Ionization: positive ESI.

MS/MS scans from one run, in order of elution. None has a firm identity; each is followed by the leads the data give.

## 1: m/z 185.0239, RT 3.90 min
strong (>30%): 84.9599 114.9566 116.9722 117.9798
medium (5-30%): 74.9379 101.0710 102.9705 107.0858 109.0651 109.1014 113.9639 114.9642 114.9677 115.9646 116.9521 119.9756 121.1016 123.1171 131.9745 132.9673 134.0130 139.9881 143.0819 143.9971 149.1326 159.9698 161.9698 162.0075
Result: Reads as inorganic or metal-containing ion. Confidence 0.80.

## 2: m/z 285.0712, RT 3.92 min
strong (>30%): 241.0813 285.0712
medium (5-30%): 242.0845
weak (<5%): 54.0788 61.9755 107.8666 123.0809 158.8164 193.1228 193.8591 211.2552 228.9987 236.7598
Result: Precursor loses CO2 to 241.0813. Formula candidates: C14H18ClO2S+ 0.19. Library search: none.

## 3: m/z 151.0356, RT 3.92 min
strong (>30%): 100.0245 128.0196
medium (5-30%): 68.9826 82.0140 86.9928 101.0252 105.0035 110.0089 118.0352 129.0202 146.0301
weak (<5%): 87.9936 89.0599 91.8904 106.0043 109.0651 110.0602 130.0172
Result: Probably not a sample metabolite as such: magnesium adduct ion, MgC5H7N2O2+. Confidence 0.79.

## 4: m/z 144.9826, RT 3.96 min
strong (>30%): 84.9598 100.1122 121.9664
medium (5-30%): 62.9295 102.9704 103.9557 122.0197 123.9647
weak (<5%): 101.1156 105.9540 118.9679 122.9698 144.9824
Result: Reads as inorganic or metal-containing ion. Confidence 0.80.

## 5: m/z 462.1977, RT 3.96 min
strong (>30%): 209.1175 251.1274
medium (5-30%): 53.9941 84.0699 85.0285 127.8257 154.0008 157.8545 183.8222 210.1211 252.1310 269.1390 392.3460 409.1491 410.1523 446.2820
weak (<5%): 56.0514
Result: Ion formula probably C20H32NO11+. The call may need more than this one scan. Confidence 0.54.
Annotated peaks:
409.1491 C20H25O9+ (2 H2O + NH3 lost)
269.1390 C14H21O5+ (C6H11NO6 lost)
251.1274 C14H19O4+
209.1175 C12H17O3+
85.0285 C4H5O2+

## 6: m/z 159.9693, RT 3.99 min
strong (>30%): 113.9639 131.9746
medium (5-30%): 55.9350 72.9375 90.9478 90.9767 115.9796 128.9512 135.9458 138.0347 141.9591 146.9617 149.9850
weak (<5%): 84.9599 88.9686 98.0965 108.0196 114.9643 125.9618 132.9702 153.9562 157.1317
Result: Reads as inorganic or metal-containing ion. Confidence 0.80.

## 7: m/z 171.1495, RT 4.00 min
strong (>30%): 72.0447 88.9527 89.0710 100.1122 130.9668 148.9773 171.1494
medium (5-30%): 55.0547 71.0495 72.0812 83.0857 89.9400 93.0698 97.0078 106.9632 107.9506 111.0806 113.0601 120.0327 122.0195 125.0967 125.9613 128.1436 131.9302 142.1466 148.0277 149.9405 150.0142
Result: Ion C9H19N2O+, likely [M+H]+ of C9H18N2O; structure open. Confidence 0.87.
Annotated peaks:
171.1494 C9H19N2O+ (precursor)
128.1436 C8H18N+ (HNCO lost)
125.0967 C8H13O+ (CH6N2 lost)
111.0806 C7H11O+ (C2H8N2 lost)
100.1122 C6H14N+ (C3H5NO lost)
93.0698 C7H9+ (C2H10N2O lost)
89.0710 C3H9N2O+ (C6H10 lost)
83.0857 C6H11+ (C3H8N2O lost)
72.0812 C4H10N+ (C5H9NO lost)
72.0447 C3H6NO+ (C6H13N lost)
71.0495 C4H7O+ (C5H12N2 lost)
55.0547 C4H7+ (C5H12N2O lost)
Ranked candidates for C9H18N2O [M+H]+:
0.31 3-Cyclohexyl-1,1-dimethylurea, CN(C)C(=O)NC1CCCCC1
0.04 1-Cyclohexyl-3-ethylurea, CCNC(=O)NC1CCCCC1
0.65 not listed

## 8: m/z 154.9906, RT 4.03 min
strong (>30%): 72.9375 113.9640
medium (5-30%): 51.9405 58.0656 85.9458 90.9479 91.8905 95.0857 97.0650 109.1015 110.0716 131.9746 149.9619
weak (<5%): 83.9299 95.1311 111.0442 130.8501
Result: Reads as inorganic or metal-containing ion. Confidence 0.80.

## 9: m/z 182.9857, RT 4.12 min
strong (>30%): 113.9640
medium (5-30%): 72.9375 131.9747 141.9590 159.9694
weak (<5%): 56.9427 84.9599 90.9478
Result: Reads as inorganic or metal-containing ion. Confidence 0.80.

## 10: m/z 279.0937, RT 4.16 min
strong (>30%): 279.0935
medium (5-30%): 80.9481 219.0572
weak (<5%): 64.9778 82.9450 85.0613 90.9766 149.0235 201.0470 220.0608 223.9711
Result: Ion formula probably C18H16OP+.

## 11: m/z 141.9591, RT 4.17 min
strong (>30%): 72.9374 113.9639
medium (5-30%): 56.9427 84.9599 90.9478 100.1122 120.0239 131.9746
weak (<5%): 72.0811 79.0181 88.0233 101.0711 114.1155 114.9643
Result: Reads as inorganic or metal-containing ion. Confidence 0.80.

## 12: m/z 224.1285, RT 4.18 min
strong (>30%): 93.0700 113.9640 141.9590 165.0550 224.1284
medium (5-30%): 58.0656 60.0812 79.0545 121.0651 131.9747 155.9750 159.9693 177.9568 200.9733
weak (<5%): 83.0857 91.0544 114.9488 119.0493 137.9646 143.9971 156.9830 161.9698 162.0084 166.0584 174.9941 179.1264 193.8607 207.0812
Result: Composition C12H18NO3+; not identified further.

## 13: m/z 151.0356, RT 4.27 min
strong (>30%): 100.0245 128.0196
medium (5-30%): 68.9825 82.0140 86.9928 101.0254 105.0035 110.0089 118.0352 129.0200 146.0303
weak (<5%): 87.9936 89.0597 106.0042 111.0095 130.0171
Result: Probably not a sample metabolite as such: magnesium adduct ion, MgC5H7N2O2+. Confidence 0.79.

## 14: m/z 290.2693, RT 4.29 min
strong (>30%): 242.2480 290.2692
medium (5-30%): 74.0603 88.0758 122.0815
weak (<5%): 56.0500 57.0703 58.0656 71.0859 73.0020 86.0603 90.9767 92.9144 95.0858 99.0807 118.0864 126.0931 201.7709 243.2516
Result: Ion C16H36NO3+, likely [M+H]+ of C16H35NO3; structure open. Class: Organonitrogen compounds. Confidence 0.90.
Annotated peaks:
290.2692 C16H36NO3+ (precursor)
242.2480 C15H32NO+ (CH4O2 lost)
122.0815 C4H12NO3+ (C12H24 lost)
118.0864 C5H12NO2+ (C11H24O lost)
88.0758 C4H10NO+
86.0603 C4H8NO+
74.0603 C3H8NO+
71.0859 C5H11+
58.0656 C3H8N+
57.0703 C4H9+
56.0500 C3H6N+
Ranked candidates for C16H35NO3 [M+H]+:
0.49 N,N-bis(2-hydroxyethyl)dodecan-1-amine oxide, CCCCCCCCCCCC[N+]([O-])(CCO)CCO
0.51 not listed

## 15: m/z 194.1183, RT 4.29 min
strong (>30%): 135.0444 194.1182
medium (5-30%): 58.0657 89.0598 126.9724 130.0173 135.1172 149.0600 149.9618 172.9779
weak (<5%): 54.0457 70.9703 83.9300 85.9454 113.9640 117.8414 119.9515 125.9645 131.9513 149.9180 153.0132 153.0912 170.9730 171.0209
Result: Ion formula probably C11H16NO2+. Confidence 0.66.
Annotated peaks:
194.1182 C11H16NO2+ (precursor)
153.0912 C9H13O2+ (C2H3N lost)
149.0600 C9H9O2+ (C2H7N lost)
135.1172 C10H15+ (CHNO2 lost)
135.0444 C8H7O2+ (C3H9N lost)
58.0657 C3H8N+ (C8H8O2 lost)
Ranked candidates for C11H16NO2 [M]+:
0.47 (3-carboxyphenyl)methyl-trimethylazanium, C[N+](C)(C)Cc1cccc(C(=O)O)c1
0.05 (4-carboxyphenyl)methyl-trimethylazanium, C[N+](C)(C)Cc1ccc(C(=O)O)cc1
0.48 not listed

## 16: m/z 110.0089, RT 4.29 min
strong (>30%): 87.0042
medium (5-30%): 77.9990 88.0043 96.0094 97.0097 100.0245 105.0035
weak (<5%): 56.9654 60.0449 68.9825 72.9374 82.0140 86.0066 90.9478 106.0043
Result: Probably not a sample metabolite as such: magnesium adduct ion, MgC3H4NO2+. Confidence 0.94.

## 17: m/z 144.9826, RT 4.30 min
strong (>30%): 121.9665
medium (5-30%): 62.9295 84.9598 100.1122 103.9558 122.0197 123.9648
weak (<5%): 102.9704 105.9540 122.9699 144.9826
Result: Reads as inorganic or metal-containing ion. Confidence 0.80.

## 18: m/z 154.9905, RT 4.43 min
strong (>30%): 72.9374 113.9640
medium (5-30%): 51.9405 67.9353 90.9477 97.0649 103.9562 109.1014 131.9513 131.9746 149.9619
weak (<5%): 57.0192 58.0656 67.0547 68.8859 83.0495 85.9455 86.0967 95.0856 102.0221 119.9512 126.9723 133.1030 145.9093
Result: Reads as inorganic or metal-containing ion. Confidence 0.80.

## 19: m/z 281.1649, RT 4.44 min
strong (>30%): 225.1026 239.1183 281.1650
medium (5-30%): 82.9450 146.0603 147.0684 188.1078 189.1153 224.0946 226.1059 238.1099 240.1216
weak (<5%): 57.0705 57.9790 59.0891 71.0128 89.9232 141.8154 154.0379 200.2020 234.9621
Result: Ion formula probably C18H21N2O+. Confidence 0.73.
Annotated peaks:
281.1650 C18H21N2O+ (precursor)
239.1183 C15H15N2O+ (C3H6 lost)
238.1099 C15H14N2O+•
225.1026 C14H13N2O+ (C4H8 lost)
224.0946 C14H12N2O+•
189.1153 C12H15NO+•
188.1078 C12H14NO+ (C6H7N lost)
147.0684 C9H9NO+•
146.0603 C9H8NO+ (C9H13N lost)
57.0705 C4H9+
